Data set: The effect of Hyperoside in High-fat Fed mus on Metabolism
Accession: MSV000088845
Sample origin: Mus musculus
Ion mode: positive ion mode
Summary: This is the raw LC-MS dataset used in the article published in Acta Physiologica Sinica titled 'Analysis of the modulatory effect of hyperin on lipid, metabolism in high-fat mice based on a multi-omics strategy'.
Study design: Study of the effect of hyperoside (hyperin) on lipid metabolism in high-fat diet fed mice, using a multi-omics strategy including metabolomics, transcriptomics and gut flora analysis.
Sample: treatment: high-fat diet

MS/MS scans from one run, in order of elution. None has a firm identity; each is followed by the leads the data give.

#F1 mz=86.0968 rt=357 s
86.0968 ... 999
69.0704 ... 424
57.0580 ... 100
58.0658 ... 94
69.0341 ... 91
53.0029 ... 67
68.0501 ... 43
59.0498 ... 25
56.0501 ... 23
Precursor loses NH3 to 69.0704, C2H4 to 58.0658.

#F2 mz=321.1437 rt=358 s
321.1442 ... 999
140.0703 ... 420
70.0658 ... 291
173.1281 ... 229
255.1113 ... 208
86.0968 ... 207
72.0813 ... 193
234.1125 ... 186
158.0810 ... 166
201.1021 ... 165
C16H21N2O5+; most likely C16H20N2O5 as [M+H]+. No structure assigned. Confidence 0.88.
Assigned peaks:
  321.1442: precursor
  234.1125: C13H16NO3+ (loss of C3H5NO2)
  201.1021: C12H13N2O+
  173.1281: C8H17N2O2+
  158.0810: C7H12NO3+
  140.0703: C7H10NO2+
  86.0968: C5H12N+
  72.0813: C4H10N+
  70.0658: C4H8N+

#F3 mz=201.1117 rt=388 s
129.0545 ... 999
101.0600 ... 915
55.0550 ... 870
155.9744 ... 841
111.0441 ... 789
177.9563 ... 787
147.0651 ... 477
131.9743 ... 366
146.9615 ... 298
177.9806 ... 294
The ion at 101.0600 would be the monomer if this is a proton-bound dimer. Precursor loses C6H10O4 to 55.0550. Small ions: 147.0651 C6H11O4+, 129.0545 C6H9O3+, 111.0441 C6H7O2+, 101.0600 C5H9O2+.

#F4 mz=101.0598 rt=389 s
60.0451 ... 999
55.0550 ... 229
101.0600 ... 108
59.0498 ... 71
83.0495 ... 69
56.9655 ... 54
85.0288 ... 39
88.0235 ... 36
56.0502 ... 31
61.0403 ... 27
Ion formula probably C5H9O2+. Much of the strong signal is not assigned to this ion.

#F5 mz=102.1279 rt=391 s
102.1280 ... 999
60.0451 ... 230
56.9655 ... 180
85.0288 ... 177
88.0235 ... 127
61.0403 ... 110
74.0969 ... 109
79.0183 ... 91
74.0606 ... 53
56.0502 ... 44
C6H16N+; most likely C6H15N as [M+H]+. No structure assigned.

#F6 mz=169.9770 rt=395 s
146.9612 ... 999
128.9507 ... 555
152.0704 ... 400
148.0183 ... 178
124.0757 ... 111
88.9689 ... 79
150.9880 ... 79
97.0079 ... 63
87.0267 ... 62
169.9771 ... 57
Likely iron adduct ion: FeC4H6N2O2+. Confidence 0.77.

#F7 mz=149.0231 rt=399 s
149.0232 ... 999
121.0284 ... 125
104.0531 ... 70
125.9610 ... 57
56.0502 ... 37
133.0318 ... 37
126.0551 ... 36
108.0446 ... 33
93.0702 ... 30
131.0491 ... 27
Ion formula C8H5O3+; adduct and structure open.

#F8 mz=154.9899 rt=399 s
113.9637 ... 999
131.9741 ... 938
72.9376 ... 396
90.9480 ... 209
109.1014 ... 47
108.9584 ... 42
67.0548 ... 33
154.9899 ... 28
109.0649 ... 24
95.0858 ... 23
Likely inorganic or metal-containing ion. Confidence 0.80.

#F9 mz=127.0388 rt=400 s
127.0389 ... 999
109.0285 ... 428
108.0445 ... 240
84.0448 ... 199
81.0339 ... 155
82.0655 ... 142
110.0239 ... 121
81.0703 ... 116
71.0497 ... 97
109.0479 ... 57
Precursor loses H2O to 109.0285, CH2O2 to 81.0339. Small ions: 109.0285 C6H5O2+, 81.0339 C5H5O+.

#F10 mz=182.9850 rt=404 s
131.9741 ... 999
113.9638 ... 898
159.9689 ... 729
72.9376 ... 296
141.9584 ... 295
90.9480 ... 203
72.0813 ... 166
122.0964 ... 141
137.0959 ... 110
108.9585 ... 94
No confident match or formula.

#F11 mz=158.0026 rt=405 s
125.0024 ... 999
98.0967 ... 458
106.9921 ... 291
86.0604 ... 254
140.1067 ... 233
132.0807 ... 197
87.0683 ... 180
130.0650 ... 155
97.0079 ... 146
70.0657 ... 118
Unknown.

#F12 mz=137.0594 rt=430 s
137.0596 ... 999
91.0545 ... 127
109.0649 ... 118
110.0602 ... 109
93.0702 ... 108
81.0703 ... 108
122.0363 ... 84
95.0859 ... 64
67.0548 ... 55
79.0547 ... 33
C8H9O2+; most likely C8H8O2 as [M+H]+. No structure assigned. Confidence 0.78.
Assigned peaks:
  137.0596: precursor
  122.0363: C7H6O2+•
  109.0649: C7H9O+ (loss of CO)
  93.0702: C7H9+ (loss of CO2)
  91.0545: C7H7+ (loss of CH2O2)
  81.0703: C6H9+ (loss of C2O2)
  79.0547: C6H7+ (loss of C2H2O2)
  67.0548: C5H7+ (loss of C3H2O2)

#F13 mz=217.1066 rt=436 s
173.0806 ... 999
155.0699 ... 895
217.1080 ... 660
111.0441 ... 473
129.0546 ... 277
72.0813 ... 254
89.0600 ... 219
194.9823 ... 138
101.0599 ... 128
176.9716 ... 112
Tentatively Lactone G (AA-DEG), O=C1CCCCC(=O)OCCOCCO1 or a related isomer (C10H16O5, [M+H]+). Confidence 0.59.
Assigned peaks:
  217.1080: precursor
  173.0806: C8H13O4+ (loss of C2H4O)
  155.0699: C8H11O3+ (loss of C2H6O2)
  129.0546: C6H9O3+ (loss of C4H8O2)
  111.0441: C6H7O2+
  101.0599: C5H9O2+
  89.0600: C4H9O2+
Candidates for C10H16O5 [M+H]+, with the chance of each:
  Lactone G (AA-DEG), O=C1CCCCC(=O)OCCOCCO1, p=30%
  other, p=70%

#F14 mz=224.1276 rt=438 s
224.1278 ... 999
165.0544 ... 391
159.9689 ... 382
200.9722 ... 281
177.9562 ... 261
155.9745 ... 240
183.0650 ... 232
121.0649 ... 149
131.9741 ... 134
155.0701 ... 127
Ion formula probably C12H18NO3+.

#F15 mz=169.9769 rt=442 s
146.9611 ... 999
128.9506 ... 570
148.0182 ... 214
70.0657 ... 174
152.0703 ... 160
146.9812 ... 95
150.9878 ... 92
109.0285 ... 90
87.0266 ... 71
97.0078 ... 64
Likely iron adduct ion: FeC4H6N2O2+. Confidence 0.77.
